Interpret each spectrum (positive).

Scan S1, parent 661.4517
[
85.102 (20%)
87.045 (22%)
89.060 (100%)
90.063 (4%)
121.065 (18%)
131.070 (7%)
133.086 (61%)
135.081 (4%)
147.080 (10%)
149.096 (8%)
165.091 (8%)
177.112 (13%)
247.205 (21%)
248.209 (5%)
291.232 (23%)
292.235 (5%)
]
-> [M+H]+ of C35H64O11; a weak lead is CCCCCCCCCc1ccc(OCCOCCOCCOCCOCCOCCOCCOCCOCCOCCO)cc1 or something close to it. (p = 0.52). tR 5.4 min.
Peaks: 85.102 = C6H13+; 87.045 = C4H7O2+; 89.060 = C4H9O2+; 121.065 = C8H9O+; 131.070 = C6H11O3+; 133.086 = C6H13O3+; 135.081 = C9H11O+; 147.080 = C10H11O+; 149.096 = C10H13O+; 165.091 = C10H13O2+; 177.112 = C8H17O4+; 247.205 = C17H27O+; 291.232 = C19H31O2+
Candidates for C35H64O11 [M+H]+, with the chance of each: 0.28 CCCCCCCCCc1ccc(OCCOCCOCCOCCOCCOCCOCCOCCOCCOCCO)cc1; 0.07 CC(C)C(C)CC(C)(C)c1ccc(OCCOCCOCCOCCOCCOCCOCCOCCOCCOCCO)cc1; 0.03 CCCCCCC(C)(C)c1ccc(OCCOCCOCCOCCOCCOCCOCCOCCOCCOCCO)cc1; 0.03 CCC(C)CCC(CC)c1ccc(OCCOCCOCCOCCOCCOCCOCCOCCOCCOCCO)cc1; 0.03 CC(C)CCCCCCc1ccc(OCCOCCOCCOCCOCCOCCOCCOCCOCCOCCO)cc1; 0.56 not listed

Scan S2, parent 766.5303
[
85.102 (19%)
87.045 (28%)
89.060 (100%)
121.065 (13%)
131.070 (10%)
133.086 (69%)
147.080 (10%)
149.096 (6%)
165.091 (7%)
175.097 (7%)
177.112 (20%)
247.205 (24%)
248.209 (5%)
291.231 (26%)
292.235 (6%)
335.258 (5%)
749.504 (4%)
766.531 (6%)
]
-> [M+NH4]+ of C39H72O13; a weak lead is CCCCCCCCCc1ccc(OCCOCCOCCOCCOCCOCCOCCOCCOCCOCCOCCOCCO)cc1 or something close to it. (p = 0.52). tR 5.4 min.
Peaks: 85.102 = C6H13+; 87.045 = C4H7O2+; 89.060 = C4H9O2+; 121.065 = C8H9O+; 131.070 = C6H11O3+; 133.086 = C6H13O3+; 147.080 = C10H11O+; 149.096 = C10H13O+; 165.091 = C10H13O2+; 175.097 = C8H15O4+; 177.112 = C8H17O4+; 247.205 = C17H27O+; 291.231 = C19H31O2+; 335.258 = C21H35O3+; 749.504 = C39H73O13+; 766.531 = precursor
Candidates for C39H72O13 [M+NH4]+, with the chance of each: 0.33 CCCCCCCCCc1ccc(OCCOCCOCCOCCOCCOCCOCCOCCOCCOCCOCCOCCO)cc1; 0.04 CCCCCCC(C)(C)c1ccc(OCCOCCOCCOCCOCCOCCOCCOCCOCCOCCOCCOCCO)cc1; 0.63 not listed

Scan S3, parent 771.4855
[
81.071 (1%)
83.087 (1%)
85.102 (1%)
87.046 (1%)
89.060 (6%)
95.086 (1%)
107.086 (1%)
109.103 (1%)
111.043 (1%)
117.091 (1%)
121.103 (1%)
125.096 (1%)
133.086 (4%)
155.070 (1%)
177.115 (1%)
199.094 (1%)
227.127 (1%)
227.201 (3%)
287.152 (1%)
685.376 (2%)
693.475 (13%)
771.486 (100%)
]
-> Ion C39H72NaO13+, likely [M+Na]+ of C39H72O13; structure open. Another ion of the same compound would help confirm this. (p = 0.85). tR 5.4 min.
Peaks: 85.102 = C6H13+; 89.060 = C4H9O2+; 95.086 = C7H11+; 107.086 = C8H11+; 111.043 = C6H7O2+; 117.091 = C6H13O2+; 125.096 = C8H13O+; 133.086 = C6H13O3+; 155.070 = C8H11O3+; 199.094 = C8H16NaO4+; 227.201 = C14H27O2+; 685.376 = C33H58NaO13+; 771.486 = precursor

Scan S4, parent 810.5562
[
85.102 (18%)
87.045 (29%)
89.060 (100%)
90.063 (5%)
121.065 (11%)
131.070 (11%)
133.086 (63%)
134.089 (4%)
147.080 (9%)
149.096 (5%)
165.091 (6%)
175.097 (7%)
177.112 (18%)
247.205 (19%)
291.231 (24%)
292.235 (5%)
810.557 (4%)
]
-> [M+NH4]+ of C41H76O14; a weak lead is CCCCCCCCCc1ccc(OCCOCCOCCOCCOCCOCCOCCOCCOCCOCCOCCOCCOCCO)cc1 or something close to it. (p = 0.52). tR 5.4 min.
Peaks: 85.102 = C6H13+; 87.045 = C4H7O2+; 89.060 = C4H9O2+; 121.065 = C8H9O+; 131.070 = C6H11O3+; 133.086 = C6H13O3+; 147.080 = C10H11O+; 149.096 = C10H13O+; 165.091 = C10H13O2+; 175.097 = C8H15O4+; 177.112 = C8H17O4+; 247.205 = C17H27O+; 291.231 = C19H31O2+; 810.557 = precursor
Candidates for C41H76O14 [M+NH4]+, with the chance of each: 0.23 CCCCCCCCCc1ccc(OCCOCCOCCOCCOCCOCCOCCOCCOCCOCCOCCOCCOCCO)cc1; 0.05 CCCCCCC(C)(C)c1ccc(OCCOCCOCCOCCOCCOCCOCCOCCOCCOCCOCCOCCOCCO)cc1; 0.05 CCC(C)CCC(CC)c1ccc(OCCOCCOCCOCCOCCOCCOCCOCCOCCOCCOCCOCCOCCO)cc1; 0.03 CCCCCC(C)(CC)c1ccc(OCCOCCOCCOCCOCCOCCOCCOCCOCCOCCOCCOCCOCCO)cc1; 0.64 not listed

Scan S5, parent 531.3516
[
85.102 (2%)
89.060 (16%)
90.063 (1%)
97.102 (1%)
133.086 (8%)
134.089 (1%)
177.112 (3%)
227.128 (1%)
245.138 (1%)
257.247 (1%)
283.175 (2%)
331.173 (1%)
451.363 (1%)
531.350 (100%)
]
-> Tentative composition C28H51O9+. tR 5.4 min.
Peaks: 85.102 = C6H13+; 89.060 = C4H9O2+; 97.102 = C7H13+; 133.086 = C6H13O3+; 177.112 = C8H17O4+; 227.128 = C12H19O4+; 245.138 = C12H21O5+; 257.247 = C16H33O2+; 283.175 = C12H27O7+; 531.350 = precursor

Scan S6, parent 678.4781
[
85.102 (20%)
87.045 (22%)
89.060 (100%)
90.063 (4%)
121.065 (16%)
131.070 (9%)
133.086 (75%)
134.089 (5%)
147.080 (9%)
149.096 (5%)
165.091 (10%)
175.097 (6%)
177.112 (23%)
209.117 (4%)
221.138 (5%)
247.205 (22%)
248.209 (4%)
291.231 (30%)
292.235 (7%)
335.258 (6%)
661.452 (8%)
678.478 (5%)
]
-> [M+NH4]+ of C35H64O11; a weak lead is CCCCCCCCCc1ccc(OCCOCCOCCOCCOCCOCCOCCOCCOCCOCCO)cc1 or something close to it. (p = 0.52). tR 5.4 min.
Peaks: 85.102 = C6H13+; 87.045 = C4H7O2+; 89.060 = C4H9O2+; 121.065 = C8H9O+; 131.070 = C6H11O3+; 133.086 = C6H13O3+; 147.080 = C10H11O+; 149.096 = C10H13O+; 165.091 = C10H13O2+; 175.097 = C8H15O4+; 177.112 = C8H17O4+; 209.117 = C12H17O3+; 221.138 = C10H21O5+; 247.205 = C17H27O+; 291.231 = C19H31O2+; 335.258 = C21H35O3+; 661.452 = C35H65O11+; 678.478 = precursor
Candidates for C35H64O11 [M+NH4]+, with the chance of each: 0.18 CCCCCCCCCc1ccc(OCCOCCOCCOCCOCCOCCOCCOCCOCCOCCO)cc1; 0.14 CCCCCCC(C)(C)c1ccc(OCCOCCOCCOCCOCCOCCOCCOCCOCCOCCO)cc1; 0.06 CC(C)CC(C)CC(C)c1ccc(OCCOCCOCCOCCOCCOCCOCCOCCOCCOCCO)cc1; 0.62 not listed

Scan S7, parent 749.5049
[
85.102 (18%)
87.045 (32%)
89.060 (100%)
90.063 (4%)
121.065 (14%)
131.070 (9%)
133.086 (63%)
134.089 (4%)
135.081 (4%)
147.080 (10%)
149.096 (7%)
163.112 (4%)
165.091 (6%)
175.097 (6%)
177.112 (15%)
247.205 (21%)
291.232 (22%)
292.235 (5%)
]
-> [M+H]+ of C39H72O13; a weak lead is CCCCCCCCCc1ccc(OCCOCCOCCOCCOCCOCCOCCOCCOCCOCCOCCOCCO)cc1 or something close to it. (p = 0.52). tR 5.4 min.
Peaks: 85.102 = C6H13+; 87.045 = C4H7O2+; 89.060 = C4H9O2+; 121.065 = C8H9O+; 131.070 = C6H11O3+; 133.086 = C6H13O3+; 135.081 = C9H11O+; 147.080 = C10H11O+; 149.096 = C10H13O+; 163.112 = C11H15O+; 165.091 = C10H13O2+; 175.097 = C8H15O4+; 177.112 = C8H17O4+; 247.205 = C17H27O+; 291.232 = C19H31O2+
Candidates for C39H72O13 [M+H]+, with the chance of each: 0.38 CCCCCCCCCc1ccc(OCCOCCOCCOCCOCCOCCOCCOCCOCCOCCOCCOCCO)cc1; 0.62 not listed

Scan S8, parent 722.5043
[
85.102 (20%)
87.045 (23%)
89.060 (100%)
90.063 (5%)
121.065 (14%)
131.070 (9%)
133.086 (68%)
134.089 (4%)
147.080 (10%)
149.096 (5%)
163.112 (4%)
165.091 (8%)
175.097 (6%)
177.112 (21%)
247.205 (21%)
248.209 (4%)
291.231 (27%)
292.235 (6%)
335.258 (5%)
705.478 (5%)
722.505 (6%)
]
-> [M+NH4]+ of C37H68O12; a weak lead is CCCCCCCCCc1ccc(OCCOCCOCCOCCOCCOCCOCCOCCOCCOCCOCCO)cc1 or something close to it. Class: Phenol ethers. (p = 0.52). tR 5.4 min.
Peaks: 85.102 = C6H13+; 87.045 = C4H7O2+; 89.060 = C4H9O2+; 121.065 = C8H9O+; 131.070 = C6H11O3+; 133.086 = C6H13O3+; 147.080 = C10H11O+; 149.096 = C10H13O+; 163.112 = C11H15O+; 165.091 = C10H13O2+; 175.097 = C8H15O4+; 177.112 = C8H17O4+; 247.205 = C17H27O+; 291.231 = C19H31O2+; 335.258 = C21H35O3+; 705.478 = C37H69O12+; 722.505 = precursor
Candidates for C37H68O12 [M+NH4]+, with the chance of each: 0.37 CCCCCCCCCc1ccc(OCCOCCOCCOCCOCCOCCOCCOCCOCCOCCOCCO)cc1; 0.11 CCCCCCC(C)(C)c1ccc(OCCOCCOCCOCCOCCOCCOCCOCCOCCOCCOCCO)cc1; 0.06 CCC(C)CCC(CC)c1ccc(OCCOCCOCCOCCOCCOCCOCCOCCOCCOCCOCCO)cc1; 0.46 not listed

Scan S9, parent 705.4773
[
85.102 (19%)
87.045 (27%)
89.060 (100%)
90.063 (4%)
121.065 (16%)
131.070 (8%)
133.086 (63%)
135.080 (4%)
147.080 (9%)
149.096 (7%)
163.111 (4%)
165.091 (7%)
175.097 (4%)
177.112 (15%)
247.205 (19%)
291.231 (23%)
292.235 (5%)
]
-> [M+H]+ of C37H68O12; a weak lead is CCCCCCCCCc1ccc(OCCOCCOCCOCCOCCOCCOCCOCCOCCOCCOCCO)cc1 or something close to it. Class: Phenol ethers. (p = 0.52). tR 5.4 min.
Peaks: 85.102 = C6H13+; 87.045 = C4H7O2+; 89.060 = C4H9O2+; 121.065 = C8H9O+; 131.070 = C6H11O3+; 133.086 = C6H13O3+; 135.080 = C9H11O+; 147.080 = C10H11O+; 149.096 = C10H13O+; 163.111 = C11H15O+; 165.091 = C10H13O2+; 175.097 = C8H15O4+; 177.112 = C8H17O4+; 247.205 = C17H27O+; 291.231 = C19H31O2+
Candidates for C37H68O12 [M+H]+, with the chance of each: 0.38 CCCCCCCCCc1ccc(OCCOCCOCCOCCOCCOCCOCCOCCOCCOCCOCCO)cc1; 0.04 CCCCCCC(C)(C)c1ccc(OCCOCCOCCOCCOCCOCCOCCOCCOCCOCCOCCO)cc1; 0.03 CCC(C)CCC(CC)c1ccc(OCCOCCOCCOCCOCCOCCOCCOCCOCCOCCOCCO)cc1; 0.55 not listed

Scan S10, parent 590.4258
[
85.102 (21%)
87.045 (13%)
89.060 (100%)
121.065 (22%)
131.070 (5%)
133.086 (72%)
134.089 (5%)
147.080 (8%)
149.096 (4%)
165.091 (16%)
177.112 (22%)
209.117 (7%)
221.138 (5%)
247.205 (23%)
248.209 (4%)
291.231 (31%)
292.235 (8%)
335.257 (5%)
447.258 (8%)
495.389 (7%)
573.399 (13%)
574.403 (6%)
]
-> [M+NH4]+ of C31H56O9; a weak lead is CCCCCCCCCc1ccc(OCCOCCOCCOCCOCCOCCOCCOCCO)cc1 or something close to it. (p = 0.52). tR 5.4 min.
Peaks: 85.102 = C6H13+; 87.045 = C4H7O2+; 121.065 = C8H9O+; 131.070 = C6H11O3+; 147.080 = C10H11O+; 149.096 = C10H13O+; 165.091 = C10H13O2+; 209.117 = C12H17O3+; 247.205 = C17H27O+; 291.231 = C19H31O2+; 447.258 = C22H39O9+; 495.389 = C26H55O8+; 573.399 = C31H57O9+
Candidates for C31H56O9 [M+NH4]+, with the chance of each: 0.30 CCCCCCCCCc1ccc(OCCOCCOCCOCCOCCOCCOCCOCCO)cc1; 0.20 CCCCCCC(C)(C)c1ccc(OCCOCCOCCOCCOCCOCCOCCOCCO)cc1; 0.50 not listed

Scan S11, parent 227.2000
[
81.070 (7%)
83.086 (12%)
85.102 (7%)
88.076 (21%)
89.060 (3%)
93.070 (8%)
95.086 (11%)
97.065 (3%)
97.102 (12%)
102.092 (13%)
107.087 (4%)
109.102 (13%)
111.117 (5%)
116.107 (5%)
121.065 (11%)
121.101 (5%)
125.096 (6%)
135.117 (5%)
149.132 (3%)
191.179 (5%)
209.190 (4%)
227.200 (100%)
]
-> Ion C14H27O2+, likely [M+H]+ of C14H26O2; structure open. (p = 0.92). tR 5.4 min.
Peaks: 81.070 = C6H9+; 83.086 = C6H11+; 85.102 = C6H13+; 93.070 = C7H9+; 95.086 = C7H11+; 97.065 = C6H9O+; 97.102 = C7H13+; 109.102 = C8H13+; 111.117 = C8H15+; 121.101 = C9H13+; 125.096 = C8H13O+; 149.132 = C11H17+; 191.179 = C14H23+; 209.190 = C14H25O+; 227.200 = precursor

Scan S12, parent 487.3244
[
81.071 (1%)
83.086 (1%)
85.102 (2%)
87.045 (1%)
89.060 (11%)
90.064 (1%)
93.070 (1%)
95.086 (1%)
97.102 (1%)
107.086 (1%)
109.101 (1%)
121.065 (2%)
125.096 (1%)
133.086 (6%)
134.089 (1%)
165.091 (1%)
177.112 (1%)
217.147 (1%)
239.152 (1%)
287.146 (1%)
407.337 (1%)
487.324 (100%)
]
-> Ion C24H48NaO8+, likely [M+Na]+ of C24H48O8; structure open. Another ion of the same compound would help confirm this. (p = 0.88). tR 5.4 min.
Peaks: 81.071 = C6H9+; 83.086 = C6H11+; 85.102 = C6H13+; 87.045 = C4H7O2+; 89.060 = C4H9O2+; 93.070 = C7H9+; 95.086 = C7H11+; 97.102 = C7H13+; 107.086 = C8H11+; 109.101 = C8H13+; 121.065 = C8H9O+; 125.096 = C8H13O+; 133.086 = C6H13O3+; 165.091 = C10H13O2+; 177.112 = C8H17O4+; 287.146 = C12H24NaO6+; 407.337 = C22H47O6+; 487.324 = precursor

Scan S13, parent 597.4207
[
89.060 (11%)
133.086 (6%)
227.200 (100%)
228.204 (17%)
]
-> Likely CCCCCCCCCCCC(=O)OCCOCCOCCOCCOCCOCCOCCOCCOCCO or a close isomer (C30H60O11, [M+H]+). (p = 0.70). tR 5.4 min.
Peaks: 89.060 = C4H9O2+; 133.086 = C6H13O3+; 227.200 = C14H27O2+
Candidates for C30H60O11 [M+H]+, with the chance of each: 0.70 CCCCCCCCCCCC(=O)OCCOCCOCCOCCOCCOCCOCCOCCOCCO; 0.30 not listed

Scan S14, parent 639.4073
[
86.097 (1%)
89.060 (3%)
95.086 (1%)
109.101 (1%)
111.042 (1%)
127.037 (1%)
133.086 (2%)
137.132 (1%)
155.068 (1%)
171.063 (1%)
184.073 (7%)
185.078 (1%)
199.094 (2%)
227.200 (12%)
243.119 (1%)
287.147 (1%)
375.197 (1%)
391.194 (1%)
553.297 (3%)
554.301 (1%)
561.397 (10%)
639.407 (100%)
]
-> Low-mass fragments fit 137.132 C10H17+, 133.086 C6H13O3+, 109.101 C8H13+, 95.086 C7H11+, 89.060 C4H9O2+. Often a marker: 89.060 (polyethylene glycol unit); isomers are possible. Ranked ion formulas (unconfirmed): C33H60NaO10+ (score 0.28, explains 93%). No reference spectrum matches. tR 5.4 min.

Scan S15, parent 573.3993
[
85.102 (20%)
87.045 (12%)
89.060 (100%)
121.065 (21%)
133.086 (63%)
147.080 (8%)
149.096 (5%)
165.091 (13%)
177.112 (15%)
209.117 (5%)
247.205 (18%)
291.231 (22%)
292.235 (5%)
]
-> [M+H]+ of C31H56O9; a weak lead is CCCCCCCCCc1ccc(OCCOCCOCCOCCOCCOCCOCCOCCO)cc1 or something close to it. Class: Phenol ethers. (p = 0.52). tR 5.4 min.
Peaks: 85.102 = C6H13+; 87.045 = C4H7O2+; 121.065 = C8H9O+; 147.080 = C10H11O+; 149.096 = C10H13O+; 165.091 = C10H13O2+; 209.117 = C12H17O3+; 247.205 = C17H27O+; 291.231 = C19H31O2+
Candidates for C31H56O9 [M+H]+, with the chance of each: 0.25 CCCCCCCCCc1ccc(OCCOCCOCCOCCOCCOCCOCCOCCO)cc1; 0.06 CCCCCCC(C)(C)c1ccc(OCCOCCOCCOCCOCCOCCOCCOCCO)cc1; 0.03 CCC(C)CCC(CC)c1ccc(OCCOCCOCCOCCOCCOCCOCCOCCO)cc1; 0.66 not listed

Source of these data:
Listed for the study as a whole: Homo sapiens, environmental samples
Instrument: Orbitrap (Q-Exactive)
Preparation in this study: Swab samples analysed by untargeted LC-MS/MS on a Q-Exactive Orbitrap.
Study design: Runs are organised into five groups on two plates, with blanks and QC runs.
Material: swab
Repository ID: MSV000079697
